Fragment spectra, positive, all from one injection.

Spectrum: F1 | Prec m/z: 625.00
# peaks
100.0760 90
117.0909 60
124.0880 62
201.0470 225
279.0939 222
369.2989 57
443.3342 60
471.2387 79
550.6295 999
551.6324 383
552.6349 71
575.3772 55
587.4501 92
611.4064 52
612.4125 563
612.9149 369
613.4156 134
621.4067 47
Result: Reads as siloxane background ion. This scan alone may not settle the call. Confidence 0.93. RT 750 s.

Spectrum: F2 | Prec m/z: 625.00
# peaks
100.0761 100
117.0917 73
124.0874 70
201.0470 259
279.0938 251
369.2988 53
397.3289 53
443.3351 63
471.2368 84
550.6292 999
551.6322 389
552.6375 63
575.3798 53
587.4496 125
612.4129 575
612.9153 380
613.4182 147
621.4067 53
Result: Reads as siloxane background ion. This scan alone may not settle the call. Confidence 0.93. RT 750 s.

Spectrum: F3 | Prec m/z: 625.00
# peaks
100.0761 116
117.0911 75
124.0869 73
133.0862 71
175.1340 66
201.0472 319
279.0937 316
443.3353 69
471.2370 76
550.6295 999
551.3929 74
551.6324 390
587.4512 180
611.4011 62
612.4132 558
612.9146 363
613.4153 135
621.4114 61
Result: Reads as siloxane background ion. This scan alone may not settle the call. Confidence 0.93. RT 750 s.

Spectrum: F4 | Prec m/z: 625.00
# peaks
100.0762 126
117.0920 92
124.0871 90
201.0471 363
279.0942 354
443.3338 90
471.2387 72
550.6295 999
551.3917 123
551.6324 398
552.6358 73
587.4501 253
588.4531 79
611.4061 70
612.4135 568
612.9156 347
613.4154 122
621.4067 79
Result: Reads as siloxane background ion. This scan alone may not settle the call. Confidence 0.93. RT 751 s.

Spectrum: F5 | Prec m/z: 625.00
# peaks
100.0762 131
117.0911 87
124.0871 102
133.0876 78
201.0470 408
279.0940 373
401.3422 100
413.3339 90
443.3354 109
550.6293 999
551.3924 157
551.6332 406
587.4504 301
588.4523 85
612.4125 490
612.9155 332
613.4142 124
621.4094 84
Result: Reads as siloxane background ion. This scan alone may not settle the call. Confidence 0.93. RT 751 s.

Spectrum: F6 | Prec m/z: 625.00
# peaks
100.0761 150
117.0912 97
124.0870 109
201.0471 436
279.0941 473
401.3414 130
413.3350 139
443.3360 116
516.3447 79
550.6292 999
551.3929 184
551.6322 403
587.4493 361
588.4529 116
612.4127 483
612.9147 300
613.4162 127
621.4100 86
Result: Reads as siloxane background ion. This scan alone may not settle the call. Confidence 0.93. RT 751 s.

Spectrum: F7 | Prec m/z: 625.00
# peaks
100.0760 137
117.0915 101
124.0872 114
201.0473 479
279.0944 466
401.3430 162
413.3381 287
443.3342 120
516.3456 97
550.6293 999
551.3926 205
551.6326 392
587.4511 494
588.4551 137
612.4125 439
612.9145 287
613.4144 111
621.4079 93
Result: Reads as siloxane background ion. This scan alone may not settle the call. Confidence 0.93. RT 752 s.

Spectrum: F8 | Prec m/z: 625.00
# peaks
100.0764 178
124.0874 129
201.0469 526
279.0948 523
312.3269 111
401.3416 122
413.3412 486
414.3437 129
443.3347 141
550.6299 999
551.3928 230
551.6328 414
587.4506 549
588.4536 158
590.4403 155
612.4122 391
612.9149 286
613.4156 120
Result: Reads as siloxane background ion. This scan alone may not settle the call. Confidence 0.93. RT 752 s.

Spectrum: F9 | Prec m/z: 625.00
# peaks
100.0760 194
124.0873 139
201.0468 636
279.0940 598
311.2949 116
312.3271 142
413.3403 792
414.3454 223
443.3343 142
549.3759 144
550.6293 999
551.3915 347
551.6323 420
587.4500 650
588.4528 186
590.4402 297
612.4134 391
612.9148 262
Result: Reads as siloxane background ion. This scan alone may not settle the call. Confidence 0.93. RT 752 s.

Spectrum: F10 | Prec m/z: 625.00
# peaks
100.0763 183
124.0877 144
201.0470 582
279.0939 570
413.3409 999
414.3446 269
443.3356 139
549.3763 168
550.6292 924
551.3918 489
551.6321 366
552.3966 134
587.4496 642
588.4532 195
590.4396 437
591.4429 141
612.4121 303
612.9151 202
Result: Reads as siloxane background ion. This scan alone may not settle the call. Confidence 0.93. RT 753 s.

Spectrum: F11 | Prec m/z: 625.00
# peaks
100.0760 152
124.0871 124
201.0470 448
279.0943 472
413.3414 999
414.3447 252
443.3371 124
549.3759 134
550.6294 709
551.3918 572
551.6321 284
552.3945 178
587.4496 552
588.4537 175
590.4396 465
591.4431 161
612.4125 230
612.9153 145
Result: Reads as siloxane background ion. This scan alone may not settle the call. Confidence 0.93. RT 753 s.

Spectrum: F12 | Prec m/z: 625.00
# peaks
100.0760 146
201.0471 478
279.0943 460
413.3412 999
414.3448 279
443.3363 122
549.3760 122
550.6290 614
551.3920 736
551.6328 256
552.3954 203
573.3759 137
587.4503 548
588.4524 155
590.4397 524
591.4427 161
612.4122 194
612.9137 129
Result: Reads as siloxane background ion. This scan alone may not settle the call. Confidence 0.93. RT 753 s.

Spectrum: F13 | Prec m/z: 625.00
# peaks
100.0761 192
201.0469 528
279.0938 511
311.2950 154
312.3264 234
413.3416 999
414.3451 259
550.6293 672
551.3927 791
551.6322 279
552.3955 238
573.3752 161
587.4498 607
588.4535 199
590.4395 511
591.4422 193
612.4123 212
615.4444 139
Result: Reads as siloxane background ion. This scan alone may not settle the call. Confidence 0.93. RT 753 s.

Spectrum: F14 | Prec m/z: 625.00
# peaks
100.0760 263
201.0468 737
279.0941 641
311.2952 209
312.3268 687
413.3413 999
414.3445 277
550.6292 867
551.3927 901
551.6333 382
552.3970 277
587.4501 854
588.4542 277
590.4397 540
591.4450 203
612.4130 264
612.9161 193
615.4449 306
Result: Reads as siloxane background ion. This scan alone may not settle the call. Confidence 0.93. RT 754 s.

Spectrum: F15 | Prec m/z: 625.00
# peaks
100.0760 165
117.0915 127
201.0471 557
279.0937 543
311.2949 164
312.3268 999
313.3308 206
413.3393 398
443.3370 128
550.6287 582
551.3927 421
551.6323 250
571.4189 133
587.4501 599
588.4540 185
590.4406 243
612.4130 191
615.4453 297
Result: Reads as siloxane background ion. This scan alone may not settle the call. Confidence 0.93. RT 754 s.

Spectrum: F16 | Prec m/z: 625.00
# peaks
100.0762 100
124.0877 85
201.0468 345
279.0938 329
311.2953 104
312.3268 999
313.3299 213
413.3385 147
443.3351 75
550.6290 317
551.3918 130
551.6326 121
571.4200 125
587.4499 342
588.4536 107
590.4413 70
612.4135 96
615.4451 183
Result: Reads as siloxane background ion. This scan alone may not settle the call. Confidence 0.93. RT 754 s.

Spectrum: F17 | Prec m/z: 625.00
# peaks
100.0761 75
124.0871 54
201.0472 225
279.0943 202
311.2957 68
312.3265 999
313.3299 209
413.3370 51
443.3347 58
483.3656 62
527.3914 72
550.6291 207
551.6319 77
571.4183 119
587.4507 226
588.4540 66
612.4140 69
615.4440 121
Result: Reads as siloxane background ion. This scan alone may not settle the call. Confidence 0.93. RT 755 s.

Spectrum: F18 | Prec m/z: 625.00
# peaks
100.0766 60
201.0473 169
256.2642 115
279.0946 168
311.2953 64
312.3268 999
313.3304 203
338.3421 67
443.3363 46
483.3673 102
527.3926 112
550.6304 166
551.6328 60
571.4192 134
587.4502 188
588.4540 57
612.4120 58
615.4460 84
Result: Reads as siloxane background ion. This scan alone may not settle the call. Confidence 0.93. RT 755 s.

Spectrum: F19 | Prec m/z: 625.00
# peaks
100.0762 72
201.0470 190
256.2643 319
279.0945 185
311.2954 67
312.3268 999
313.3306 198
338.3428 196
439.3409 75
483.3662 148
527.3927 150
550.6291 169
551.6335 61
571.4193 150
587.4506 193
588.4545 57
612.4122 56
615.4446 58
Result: Reads as siloxane background ion. This scan alone may not settle the call. Confidence 0.93. RT 755 s.

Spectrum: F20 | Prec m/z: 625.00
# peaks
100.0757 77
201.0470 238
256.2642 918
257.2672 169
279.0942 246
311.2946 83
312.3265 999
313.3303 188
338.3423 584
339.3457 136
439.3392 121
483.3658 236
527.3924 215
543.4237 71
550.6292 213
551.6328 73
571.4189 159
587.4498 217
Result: Reads as siloxane background ion. This scan alone may not settle the call. Confidence 0.93. RT 755 s.

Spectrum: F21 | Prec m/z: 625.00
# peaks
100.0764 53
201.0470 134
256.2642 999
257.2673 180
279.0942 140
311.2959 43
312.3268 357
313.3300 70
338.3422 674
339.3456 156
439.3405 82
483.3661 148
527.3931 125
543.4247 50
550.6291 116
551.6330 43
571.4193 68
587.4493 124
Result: Reads as siloxane background ion. This scan alone may not settle the call. Confidence 0.93. RT 756 s.

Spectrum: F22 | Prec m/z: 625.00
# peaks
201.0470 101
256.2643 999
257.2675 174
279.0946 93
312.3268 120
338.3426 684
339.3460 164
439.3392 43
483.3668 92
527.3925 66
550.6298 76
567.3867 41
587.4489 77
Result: Reads as siloxane background ion. This scan alone may not settle the call. Confidence 0.93. RT 756 s.

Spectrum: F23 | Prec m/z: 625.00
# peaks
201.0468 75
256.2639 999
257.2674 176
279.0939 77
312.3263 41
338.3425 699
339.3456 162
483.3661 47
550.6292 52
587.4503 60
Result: Reads as siloxane background ion. This scan alone may not settle the call. Confidence 0.93. RT 756 s.

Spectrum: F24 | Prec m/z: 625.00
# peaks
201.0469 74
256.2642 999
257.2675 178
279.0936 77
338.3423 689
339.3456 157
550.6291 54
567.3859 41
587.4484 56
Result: Reads as siloxane background ion. This scan alone may not settle the call. Confidence 0.93. RT 757 s.

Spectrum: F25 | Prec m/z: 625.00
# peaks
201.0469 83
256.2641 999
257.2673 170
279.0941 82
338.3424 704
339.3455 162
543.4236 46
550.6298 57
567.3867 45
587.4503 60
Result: Reads as siloxane background ion. This scan alone may not settle the call. Confidence 0.93. RT 757 s.

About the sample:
Source given for the study: cover crops
Run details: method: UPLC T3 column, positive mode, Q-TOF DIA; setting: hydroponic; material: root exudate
Data set: CoverCrop RootExudates LCMS/MS DIA
MassIVE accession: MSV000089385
